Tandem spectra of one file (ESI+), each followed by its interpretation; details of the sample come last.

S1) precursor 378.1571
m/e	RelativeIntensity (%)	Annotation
81.070	14	C6H9+
93.070	10	C7H9+
95.085	16	C7H11+
107.086	11	C8H11+
109.101	13	C8H13+
119.087	10
121.101	10	C9H13+
126.022	32	C2H8NO3S+
126.055	9	C6H8NO2+
135.081	25	C9H11O+
147.117	9	C11H15+
175.114	14	C9H19OS+
189.128	14	C13H17O+
191.143	90	C13H19O+
192.146	15
207.138	100	C13H19O2+
208.027	9	C6H10NO5S+
208.142	20
217.122	27	C14H17O2+
220.064	13	C8H14NO4S+
235.136	30	C11H23O3S+
254.102	34	C12H16NO5+
262.109	11
314.141	9	C15H24NO4S+ loss of CH2O2 + H2O
332.154	13	C15H26NO5S+ loss of CH2O2
342.137	45	C16H24NO5S+ loss of 2 H2O
343.140	12
360.147	16	C16H26NO6S+ loss of H2O
Annotation: Tentative composition C16H28NO7S+. Estimated probability 0.52. Observed at 183 s.

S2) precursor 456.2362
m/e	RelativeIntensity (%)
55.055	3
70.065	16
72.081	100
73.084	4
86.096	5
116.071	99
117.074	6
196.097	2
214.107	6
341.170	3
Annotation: Small ions: 116.071 C5H10NO2+, 72.081 C4H10N+, 70.065 C4H8N+. Observed at 182 s.

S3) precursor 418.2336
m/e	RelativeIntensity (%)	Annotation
70.065	6	C4H8N+
72.081	21	C4H10N+
81.070	6	C6H9+
86.096	9	C5H12N+
93.070	5	C7H9+
95.086	6	C7H11+
107.085	6	C8H11+
109.102	5	C8H13+
119.085	6	C9H11+
126.022	21
133.103	5
166.086	14	C9H12NO2+
167.070	6	C9H11O3+
168.104	5
180.102	10	C10H14NO2+
193.097	47
194.105	7
205.099	7
247.148	5	C19H19+
249.160	32
275.142	7
293.149	22
294.157	100
295.160	27
301.154	8
303.174	5
319.164	25
418.233	66	C20H33N3NaO5+ (precursor)
Annotation: Tentative composition C20H33N3NaO5+. This ion alone may not settle the call. Estimated probability 0.52. Observed at 179 s.

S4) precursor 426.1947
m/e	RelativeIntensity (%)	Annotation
70.065	10	C4H8N+
81.070	12	C6H9+
93.070	13	C7H9+
95.085	23	C7H11+
97.101	11	C7H13+
107.086	13	C8H11+
109.101	15	C8H13+
119.087	10
121.103	14
126.022	42	C2H8NO3S+
133.101	12	C10H13+
137.096	12	C9H13O+
145.101	11	C11H13+
147.117	10	C11H15+
149.096	16	C10H13O+
159.117	10	C12H15+
163.075	16	C10H11O2+
165.091	100	C10H13O2+
171.117	10	C13H15+
177.091	14	C11H13O2+
203.107	38	C13H15O2+
205.122	15	C13H17O2+
269.189	10	C19H25O+
273.185	11	C18H25O2+
283.169	11	C19H23O2+
301.179	24	C19H25O3+
303.194	13	C19H27O3+
353.254	14
Annotation: Tentative composition C21H32NO6S+. Estimated probability 0.72. Observed at 180 s.

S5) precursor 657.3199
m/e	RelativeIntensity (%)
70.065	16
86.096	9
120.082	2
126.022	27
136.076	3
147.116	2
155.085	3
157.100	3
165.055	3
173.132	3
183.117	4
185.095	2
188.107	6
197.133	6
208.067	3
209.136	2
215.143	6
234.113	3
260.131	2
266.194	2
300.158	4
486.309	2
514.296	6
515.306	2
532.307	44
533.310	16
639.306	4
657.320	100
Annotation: Small ions: 173.132 C13H17+, 155.085 C12H11+, 86.096 C5H12N+, 70.065 C4H8N+. Observed at 177 s.

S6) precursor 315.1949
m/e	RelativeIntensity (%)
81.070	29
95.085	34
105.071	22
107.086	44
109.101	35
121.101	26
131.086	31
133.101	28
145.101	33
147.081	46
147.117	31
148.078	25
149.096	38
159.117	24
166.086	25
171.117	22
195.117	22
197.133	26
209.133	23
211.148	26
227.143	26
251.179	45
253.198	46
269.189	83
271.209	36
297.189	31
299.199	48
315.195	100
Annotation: Neutral losses: CH2O2 to 269.189, CH2O2 + H2O to 251.179. Small ions: 171.117 C13H15+, 159.117 C12H15+, 147.117 C11H15+, 145.101 C11H13+, 133.101 C10H13+, 131.086 C10H11+, 121.101 C9H13+, 109.101 C8H13+, 107.086 C8H11+, 105.071 C8H9+, 95.085 C7H11+, 81.070 C6H9+. Observed at 181 s.

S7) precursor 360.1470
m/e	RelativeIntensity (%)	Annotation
81.070	15	C6H9+
93.070	12	C7H9+
95.085	18	C7H11+
107.086	15	C8H11+
121.101	15	C9H13+
126.022	31	C2H8NO3S+
133.101	12	C10H13+
135.081	98	C9H11O+
137.060	15	C8H9O2+
149.096	17	C10H13O+
163.075	14	C10H11O2+
175.112	16	C12H15O+
177.127	20	C12H17O+
189.128	19	C13H17O+
191.143	47	C13H19O+
193.123	100	C12H17O2+
194.126	14
217.122	34	C14H17O2+
219.138	66	C14H19O2+
235.136	13	C11H23O3S+
245.117	14	C15H17O3+
257.117	12	C16H17O3+
280.190	20	C16H26NO3+ loss of SO3
315.159	20
342.137	16	C16H24NO5S+ loss of H2O
343.155	14
344.153	22
360.147	19	C16H26NO6S+ (precursor)
Annotation: Tentative composition C16H26NO6S+. A better scan would help confirm this. Estimated probability 0.68. Observed at 177 s.
Structure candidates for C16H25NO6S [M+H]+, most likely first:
- COc1cc(CCCCCCC(=O)NCCS(=O)(=O)O)ccc1O (in silico): 12%
- something else: 88%

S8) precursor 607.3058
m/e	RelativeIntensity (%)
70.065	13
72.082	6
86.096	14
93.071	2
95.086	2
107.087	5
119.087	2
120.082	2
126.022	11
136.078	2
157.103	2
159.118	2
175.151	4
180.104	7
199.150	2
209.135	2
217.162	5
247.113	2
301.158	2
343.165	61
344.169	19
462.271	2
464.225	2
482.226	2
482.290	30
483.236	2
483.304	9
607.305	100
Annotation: Small ions: 107.087 C8H11+, 86.096 C5H12N+, 72.082 C4H10N+, 70.065 C4H8N+. Observed at 184 s.

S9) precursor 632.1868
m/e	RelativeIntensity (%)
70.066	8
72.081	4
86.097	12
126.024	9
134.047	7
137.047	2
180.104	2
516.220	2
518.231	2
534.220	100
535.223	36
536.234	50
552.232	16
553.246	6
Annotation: Neutral losses: SO3 to 552.232. Small ions: 86.097 C5H12N+, 70.066 C4H8N+. Observed at 180 s.

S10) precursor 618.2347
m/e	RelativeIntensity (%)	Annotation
70.065	3
86.097	2
126.022	2
148.004	100
149.008	2
149.999	3
319.241	2
337.252	4
359.234	5
377.245	4
395.255	29
396.259	8
413.266	2
464.269	2
484.249	16
485.252	5
502.259	17
503.263	6
520.270	24	C26H43NNaO6S+ loss of H2O4S
521.274	7
522.273	2
538.280	5	C26H45NNaO7S+ loss of SO3
539.282	2
Annotation: Tentatively 3-Sulfocholyltaurine, CC(CCC(=O)NCCS(=O)(=O)O)C1CCC2C3C(O)CC4CC(OS(=O)(=O)O)CCC4(C)C3CC(O)C12C or a related isomer (C26H45NO10S2, [M+Na]+). Likely class: Steroids and steroid derivatives. Estimated probability 0.52. Observed at 183 s.
Structure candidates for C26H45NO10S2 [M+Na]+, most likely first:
- 3-Sulfocholyltaurine, CC(CCC(=O)NCCS(=O)(=O)O)C1CCC2C3C(O)CC4CC(OS(=O)(=O)O)CCC4(C)C3CC(O)C12C: 14%
- CC(CCC(=O)NCCS(=O)(=O)O)C1CCC2C3C(OS(=O)(=O)O)CC4CC(O)CCC4(C)C3CC(O)C12C: 9%
- CC(CCC(=O)NCCS(=O)(=O)O)C1CCC2C3C(OS(=O)(=O)O)C(O)C4CC(O)CCC4(C)C3CCC12C: 7%
- something else: 70%

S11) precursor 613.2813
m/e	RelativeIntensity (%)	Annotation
107.085	5	C8H11+
126.022	61	C2H8NO3S+
159.117	9	C12H15+
185.133	5	C14H17+
199.148	10	C15H19+
208.064	19	C7H14NO4S+
209.132	19
211.148	5	C16H19+
213.164	10	C16H21+
225.164	5	C17H21+
227.143	19	C16H19O+
227.178	8	C17H23+
241.195	6	C18H25+
319.241	25
320.245	8
335.236	5
336.240	4
337.252	53
338.255	15
462.267	100
463.270	34
464.268	7	C22H42NO7S+
479.265	4	C23H43O8S+
480.278	36
481.281	12
498.288	17	C23H48NO6S2+
499.292	6
516.297	7	C26H46NO7S+ loss of H3NO3S
Annotation: Tentatively 3-Sulfocholyltaurine, CC(CCC(=O)NCCS(=O)(=O)O)C1CCC2C3C(O)CC4CC(OS(=O)(=O)O)CCC4(C)C3CC(O)C12C or a related isomer (C26H45NO10S2, [M+NH4]+). Estimated probability 0.52. Observed at 181 s.
Structure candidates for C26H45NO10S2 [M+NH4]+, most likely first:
- 3-Sulfocholyltaurine, CC(CCC(=O)NCCS(=O)(=O)O)C1CCC2C3C(O)CC4CC(OS(=O)(=O)O)CCC4(C)C3CC(O)C12C: 28%
- CC(CCC(=O)NCCS(=O)(=O)O)C1CCC2C3C(OS(=O)(=O)O)CC4CC(O)CCC4(C)C3CC(O)C12C: 14%
- CC(CCC(=O)NCCS(=O)(=O)O)C1CCC2C3C(O)CC4CC(O)CCC4(C)C3CC(OS(=O)(=O)O)C12C (in silico): 3%
- something else: 55%

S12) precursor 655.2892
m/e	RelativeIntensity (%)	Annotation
86.096	3
107.086	4
126.022	41	C2H8NO3S+
145.102	3
147.117	3
159.117	6	C12H15+
185.133	3
199.148	8	C15H19+
208.064	12	C7H14NO4S+
209.133	15
210.136	3
213.164	8	C16H21+
225.163	3
227.143	16	C16H19O+
227.183	7	C14H27S+
241.196	5	C18H25+
295.210	3
319.241	22
320.245	5
337.252	47
338.255	12
410.182	3
462.267	100
463.270	30
464.267	6
480.278	25
481.282	7
498.288	7
Annotation: C28H51N2O11S2+; most likely C28H47NO11S2 as [M+NH4]+. No structure assigned. Estimated probability 0.75. Observed at 185 s.

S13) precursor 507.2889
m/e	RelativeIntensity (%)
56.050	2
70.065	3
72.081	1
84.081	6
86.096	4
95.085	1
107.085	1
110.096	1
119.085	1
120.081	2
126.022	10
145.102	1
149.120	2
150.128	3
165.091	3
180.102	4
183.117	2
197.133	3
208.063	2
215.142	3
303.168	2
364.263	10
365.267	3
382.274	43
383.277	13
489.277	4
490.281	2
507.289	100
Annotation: Neutral losses: H2O to 489.277. Small ions: 150.128 C10H16N+, 86.096 C5H12N+, 84.081 C5H10N+, 70.065 C4H8N+. Tentative formulas, best first: C27H43N2O5S+ (score 0.45, explains 100%); C23H43N2O10+ (score 0.14, explains 100%). Observed at 176 s.

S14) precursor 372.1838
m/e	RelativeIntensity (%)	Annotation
93.070	2
95.085	2
105.070	2
107.085	3
119.086	3
121.101	2
126.022	3
131.086	4
133.101	2
145.101	20	C11H13+
146.105	2
147.117	2
159.117	18	C12H15+
160.120	3
163.112	3
173.132	2
191.107	12	C12H15O2+
201.164	21	C15H21+
202.167	4
205.122	7	C13H17O2+
219.174	7	C15H23O+
229.158	3
247.169	100	C16H23O2+
248.172	20
372.184	5	C18H30NO5S+ (precursor)
Annotation: Tentative composition C18H30NO5S+. Estimated probability 0.54. Observed at 183 s.

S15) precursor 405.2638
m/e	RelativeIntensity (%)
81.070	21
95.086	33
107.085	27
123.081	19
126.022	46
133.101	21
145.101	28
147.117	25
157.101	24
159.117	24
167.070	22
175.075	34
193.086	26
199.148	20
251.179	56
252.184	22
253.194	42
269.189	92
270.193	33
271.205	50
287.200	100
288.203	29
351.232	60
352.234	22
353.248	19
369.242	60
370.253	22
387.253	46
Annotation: Neutral losses: H2O to 387.253, 2 H2O to 369.242, 3 H2O to 351.232. Small ions: 159.117 C12H15+, 157.101 C12H13+, 147.117 C11H15+, 145.101 C11H13+, 133.101 C10H13+, 107.085 C8H11+, 95.086 C7H11+, 81.070 C6H9+. Observed at 178 s.

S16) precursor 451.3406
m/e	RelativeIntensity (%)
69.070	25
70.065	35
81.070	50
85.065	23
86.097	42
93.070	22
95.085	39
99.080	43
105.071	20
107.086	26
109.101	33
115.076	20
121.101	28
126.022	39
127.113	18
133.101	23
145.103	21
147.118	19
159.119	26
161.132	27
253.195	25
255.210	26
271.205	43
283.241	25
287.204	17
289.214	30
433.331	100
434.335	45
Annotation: Neutral losses: H2O to 433.331. Small ions: 161.132 C12H17+, 133.101 C10H13+, 121.101 C9H13+, 115.076 C6H11O2+, 109.101 C8H13+, 107.086 C8H11+, 105.071 C8H9+, 95.085 C7H11+, 93.070 C7H9+, 86.097 C5H12N+, 81.070 C6H9+, 70.065 C4H8N+, 69.070 C5H9+. Observed at 180 s.

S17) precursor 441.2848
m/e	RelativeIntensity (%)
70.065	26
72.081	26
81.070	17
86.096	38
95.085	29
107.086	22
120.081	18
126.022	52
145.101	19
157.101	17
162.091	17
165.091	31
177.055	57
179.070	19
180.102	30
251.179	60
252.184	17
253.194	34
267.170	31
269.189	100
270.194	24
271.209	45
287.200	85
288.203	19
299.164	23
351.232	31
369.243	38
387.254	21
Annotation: Neutral losses: 3 H2O to 387.254. Small ions: 157.101 C12H13+, 145.101 C11H13+, 120.081 C8H10N+, 107.086 C8H11+, 95.085 C7H11+, 86.096 C5H12N+, 81.070 C6H9+, 72.081 C4H10N+, 70.065 C4H8N+. Observed at 178 s.

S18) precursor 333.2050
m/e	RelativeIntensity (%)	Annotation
81.070	21	C6H9+
91.054	16	C7H7+
93.070	29	C7H9+
95.085	28	C7H11+
107.085	38	C8H11+
109.101	32	C8H13+
111.080	21	C7H11O+
119.086	19	C9H11+
121.101	28	C9H13+
126.022	32
133.101	29	C10H13+
135.117	30	C10H15+
137.096	25	C9H13O+
145.101	17	C11H13+
147.080	18	C10H11O+
163.148	26	C12H19+
173.132	25	C13H17+
191.143	66	C13H19O+
209.135	17
209.157	63
241.195	16	C18H25+ loss of C2H4O4
251.179	27	C19H23+ loss of CH6O4
269.189	48	C19H25O+ loss of CH2O2 + H2O
287.200	35	C19H27O2+ loss of CH2O2
297.184	16	C20H25O2+ loss of 2 H2O
315.195	53	C20H27O3+ loss of H2O
316.203	16	C20H28O3+•
333.205	100	C20H29O4+ (precursor)
Annotation: C20H29O4+; most likely C20H28O4 as [M+H]+. No structure assigned. Estimated probability 0.76. Observed at 177 s.
Structure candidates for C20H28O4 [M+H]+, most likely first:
- Marrubiin, CC1CC2OC(=O)C3(C)CCCC(C)(C23)C1(O)CCc1ccoc1: 19%
- CC(C)(O)c1ccc2c(c1)C(O)CC1C(C)(C(=O)O)CCCC21C: 7%
- something else: 74%

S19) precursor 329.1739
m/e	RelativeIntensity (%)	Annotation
59.050	4	C3H7O+
81.070	4	C6H9+
95.085	4	C7H11+
105.070	5	C8H9+
107.085	4	C8H11+
121.101	5	C9H13+
131.086	5	C10H11+
145.101	10	C11H13+
147.117	6	C11H15+
157.101	5	C12H13+
159.080	5	C11H11O+
159.117	8	C12H15+
173.132	5	C13H17+
183.117	5	C14H15+
197.133	5	C15H17+
209.132	8	C16H17+
213.127	5	C15H17O+
223.148	5	C17H19+
250.135	4	C18H18O+•
265.162	7
267.174	7	C19H23O+ loss of CH2O3
268.145	4	C18H20O2+•
283.173	6
295.169	4
311.205	11
313.179	8
314.150	7	C19H22O4+•
329.174	100	C20H25O4+ (precursor)
Annotation: Tentative composition C20H25O4+. A better scan would help confirm this. Estimated probability 0.70. Observed at 175 s.

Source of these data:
Species: Mus musculus
Instrument: Q-Exactive
Preparation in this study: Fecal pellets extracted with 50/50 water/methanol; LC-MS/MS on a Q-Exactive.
This injection: treatment: intermittent hypoxia (IHH); material: feces; time: collection 9; cage: 9; latitude and longitude as deposited: 32.84 N, 117.26 W; extract: 50/50 water/methanol; medium: high-fat diet; setting: In chamber; genotype: LDLR knockout; dose: 4 weeks
Data set: Mouse Fecal Metabolites
